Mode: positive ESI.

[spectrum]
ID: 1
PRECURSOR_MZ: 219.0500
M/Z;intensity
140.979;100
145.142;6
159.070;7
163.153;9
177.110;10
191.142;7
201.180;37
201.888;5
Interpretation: Best ion formula, uncertain: C12H11O2S+. This scan alone may not settle the call. Eluted at 390 s.

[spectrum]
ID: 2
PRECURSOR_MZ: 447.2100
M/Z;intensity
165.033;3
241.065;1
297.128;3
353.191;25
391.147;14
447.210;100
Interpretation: Precursor loses C4H8 to 391.147. Candidate ion formulas, none certain: C21H37O6P2+ 0.39. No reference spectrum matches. Eluted at 396 s.

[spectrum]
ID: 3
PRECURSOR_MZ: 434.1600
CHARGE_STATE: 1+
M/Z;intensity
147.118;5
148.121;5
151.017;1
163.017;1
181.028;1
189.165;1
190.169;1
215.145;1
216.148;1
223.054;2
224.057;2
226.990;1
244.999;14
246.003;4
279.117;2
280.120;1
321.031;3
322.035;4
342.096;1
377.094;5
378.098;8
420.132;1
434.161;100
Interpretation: Precursor loses C4H8 to 378.098. By mass alone: 147.118 C11H15+. No formula scored well. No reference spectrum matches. Eluted at 398 s.

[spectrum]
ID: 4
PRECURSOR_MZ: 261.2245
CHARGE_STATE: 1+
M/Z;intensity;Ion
91.055;1;C7H7+
93.071;2;C7H9+
95.086;2;C7H11+
105.071;1;C8H9+
107.087;3;C8H11+
109.102;2;C8H13+
119.087;1;C9H11+
121.102;6;C9H13+
123.118;1;C9H15+
131.087;2;C10H11+
133.102;2;C10H13+
135.118;7;C10H15+
145.102;2;C11H13+
147.118;2;C11H15+
149.097;1;C10H13O+
149.134;6;C11H17+
159.118;2;C12H15+
161.134;2;C12H17+
163.150;4;C12H19+ (loss of C6H10O)
173.134;2;C13H17+ (loss of C5H12O)
175.150;1;C13H19+ (loss of C5H10O)
177.165;2;C13H21+ (loss of C5H8O)
187.150;2;C14H19+ (loss of C4H10O)
191.072;17;
201.166;1;C15H21+ (loss of C3H8O)
233.229;1;C17H29+ (loss of CO)
243.213;12;C18H27+ (loss of H2O)
261.224;100;precursor
Interpretation: Composition C18H29O+; not identified further. Eluted at 408 s.

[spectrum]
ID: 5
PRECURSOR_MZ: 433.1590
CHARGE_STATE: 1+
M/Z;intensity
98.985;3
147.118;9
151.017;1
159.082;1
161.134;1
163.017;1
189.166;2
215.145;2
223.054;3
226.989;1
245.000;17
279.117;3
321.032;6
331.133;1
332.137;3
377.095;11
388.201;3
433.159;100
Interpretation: Precursor loses C4H8 to 377.095. By mass alone: 161.134 C12H17+, 147.118 C11H15+. No formula scored well. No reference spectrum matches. Eluted at 417 s.

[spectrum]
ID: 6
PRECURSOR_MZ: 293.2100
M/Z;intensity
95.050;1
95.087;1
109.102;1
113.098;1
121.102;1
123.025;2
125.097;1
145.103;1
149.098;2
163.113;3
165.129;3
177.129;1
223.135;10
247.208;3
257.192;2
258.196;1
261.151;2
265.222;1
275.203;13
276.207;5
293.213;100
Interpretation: By mass alone: 109.102 C8H13+, 95.087 C7H11+. No formula scored well. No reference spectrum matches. Eluted at 423 s.

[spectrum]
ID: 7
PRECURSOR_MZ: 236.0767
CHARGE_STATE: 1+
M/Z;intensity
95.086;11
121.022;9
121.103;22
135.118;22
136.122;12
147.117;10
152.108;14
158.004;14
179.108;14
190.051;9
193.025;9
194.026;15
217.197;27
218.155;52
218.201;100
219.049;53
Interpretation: Precursor loses NH3 to 219.049. By mass alone: 121.103 C9H13+. No formula scored well. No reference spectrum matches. Eluted at 425 s.

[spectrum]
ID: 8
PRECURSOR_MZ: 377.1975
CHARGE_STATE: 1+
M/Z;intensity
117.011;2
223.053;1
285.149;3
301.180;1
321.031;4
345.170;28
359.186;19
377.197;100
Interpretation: Precursor loses H2O to 359.186, CH4O to 345.170. Candidate ion formulas, none certain: C19H30NaO6+ 0.32. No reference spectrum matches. Eluted at 426 s.

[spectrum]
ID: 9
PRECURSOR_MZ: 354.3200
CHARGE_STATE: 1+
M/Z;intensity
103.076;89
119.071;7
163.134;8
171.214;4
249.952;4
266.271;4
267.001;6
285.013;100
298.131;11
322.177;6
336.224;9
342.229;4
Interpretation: By mass alone: 119.071 C5H11O3+, 103.076 C5H11O2+. No formula scored well. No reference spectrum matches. Eluted at 431 s.

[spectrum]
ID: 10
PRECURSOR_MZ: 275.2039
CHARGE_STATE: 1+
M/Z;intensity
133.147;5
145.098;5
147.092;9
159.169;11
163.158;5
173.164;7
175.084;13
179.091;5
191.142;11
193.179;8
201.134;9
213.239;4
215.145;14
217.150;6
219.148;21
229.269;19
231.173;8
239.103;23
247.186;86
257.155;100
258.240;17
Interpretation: Best ion formula, uncertain: C18H27O2+. This scan alone may not settle the call. Eluted at 436 s.

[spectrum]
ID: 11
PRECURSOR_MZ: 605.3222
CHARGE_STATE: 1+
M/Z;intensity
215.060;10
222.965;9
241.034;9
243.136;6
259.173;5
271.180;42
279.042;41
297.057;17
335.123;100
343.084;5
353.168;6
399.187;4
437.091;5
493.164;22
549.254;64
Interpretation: Composition C33H51O6P2+; not identified further. This scan alone may not settle the call. Eluted at 441 s.

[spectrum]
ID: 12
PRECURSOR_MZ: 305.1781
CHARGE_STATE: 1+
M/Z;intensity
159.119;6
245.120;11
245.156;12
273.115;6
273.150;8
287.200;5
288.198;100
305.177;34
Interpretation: Best ion formula, uncertain: C18H25O4+. The call may need more than this one scan. Eluted at 446 s.

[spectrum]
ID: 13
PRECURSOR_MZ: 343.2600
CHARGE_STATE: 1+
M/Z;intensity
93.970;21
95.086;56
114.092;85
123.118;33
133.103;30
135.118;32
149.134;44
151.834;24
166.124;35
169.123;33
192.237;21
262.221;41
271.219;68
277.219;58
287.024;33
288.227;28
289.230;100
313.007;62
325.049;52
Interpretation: By mass alone: 166.124 C10H16NO+, 149.134 C11H17+, 135.118 C10H15+, 123.118 C9H15+, 114.092 C6H12NO+, 95.086 C7H11+. No formula scored well. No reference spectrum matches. Eluted at 474 s.

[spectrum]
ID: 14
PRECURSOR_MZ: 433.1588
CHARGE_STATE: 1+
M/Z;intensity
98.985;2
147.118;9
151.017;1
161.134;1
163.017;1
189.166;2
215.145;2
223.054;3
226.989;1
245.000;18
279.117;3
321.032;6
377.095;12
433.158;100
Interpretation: Precursor loses C4H8 to 377.095. By mass alone: 161.134 C12H17+, 147.118 C11H15+. Candidate ion formulas, none certain: C24H27NaO4P+ 0.11. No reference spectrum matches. Eluted at 480 s.

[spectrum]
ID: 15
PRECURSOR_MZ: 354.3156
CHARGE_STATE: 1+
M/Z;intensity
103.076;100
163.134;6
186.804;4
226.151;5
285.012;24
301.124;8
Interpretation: By mass alone: 103.076 C5H11O2+. Candidate ion formulas, none certain: C20H40N3O2+ 0.09. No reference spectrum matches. Eluted at 494 s.

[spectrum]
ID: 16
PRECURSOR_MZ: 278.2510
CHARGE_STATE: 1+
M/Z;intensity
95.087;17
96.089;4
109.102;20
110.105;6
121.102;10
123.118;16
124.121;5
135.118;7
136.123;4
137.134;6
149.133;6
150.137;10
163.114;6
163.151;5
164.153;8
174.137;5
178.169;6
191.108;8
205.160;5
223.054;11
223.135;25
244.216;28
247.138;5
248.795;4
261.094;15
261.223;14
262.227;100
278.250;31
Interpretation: Best ion formula, uncertain: C18H32NO+. This scan alone may not settle the call. Eluted at 497 s.

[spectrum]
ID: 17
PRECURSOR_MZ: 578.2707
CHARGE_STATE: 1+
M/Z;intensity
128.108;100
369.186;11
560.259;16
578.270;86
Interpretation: Precursor loses H2O to 560.259. Candidate ion formulas, none certain: C35H36N3O5+ 0.63. If right, neutral C35H35N3O5, [M+H]+. Under C35H36N3O5+: assigned ions: 560.259 C35H34N3O4+, 128.108 C7H14NO+. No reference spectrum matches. Eluted at 517 s.

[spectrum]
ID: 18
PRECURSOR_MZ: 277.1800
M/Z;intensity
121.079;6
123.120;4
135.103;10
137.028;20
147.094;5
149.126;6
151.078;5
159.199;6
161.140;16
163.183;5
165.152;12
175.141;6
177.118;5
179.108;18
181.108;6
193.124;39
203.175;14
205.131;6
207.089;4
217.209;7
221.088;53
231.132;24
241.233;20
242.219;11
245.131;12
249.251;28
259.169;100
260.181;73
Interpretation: Best ion formula, uncertain: C15H26NaO3+. Some main peaks are unassigned, so the spectrum may be mixed. Eluted at 524 s.

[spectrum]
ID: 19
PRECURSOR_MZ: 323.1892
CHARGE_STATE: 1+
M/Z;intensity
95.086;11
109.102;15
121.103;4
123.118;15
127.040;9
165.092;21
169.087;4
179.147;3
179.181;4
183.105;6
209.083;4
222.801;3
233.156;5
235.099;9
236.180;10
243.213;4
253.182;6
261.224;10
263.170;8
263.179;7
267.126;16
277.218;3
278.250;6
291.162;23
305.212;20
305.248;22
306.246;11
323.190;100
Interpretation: Precursor loses CH4O to 291.162, C4H8 to 267.126. By mass alone: 123.118 C9H15+, 109.102 C8H13+, 95.086 C7H11+. No formula scored well. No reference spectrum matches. Eluted at 530 s.

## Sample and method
Organism or sample type: Mus musculus
Acquired on: LTQ Orbitrap Velos
Preparation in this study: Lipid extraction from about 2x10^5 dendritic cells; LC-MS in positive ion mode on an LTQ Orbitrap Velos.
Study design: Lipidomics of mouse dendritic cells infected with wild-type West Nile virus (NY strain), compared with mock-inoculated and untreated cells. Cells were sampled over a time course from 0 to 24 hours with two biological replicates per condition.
Sample: method: lipidomics, positive mode, LTQ Orbitrap Velos; time: 12 h; material: dendritic cells; treatment: mock inoculum
Project: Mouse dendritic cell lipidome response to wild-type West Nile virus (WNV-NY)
Tags: omics, proteomics, West Nile virus
MassIVE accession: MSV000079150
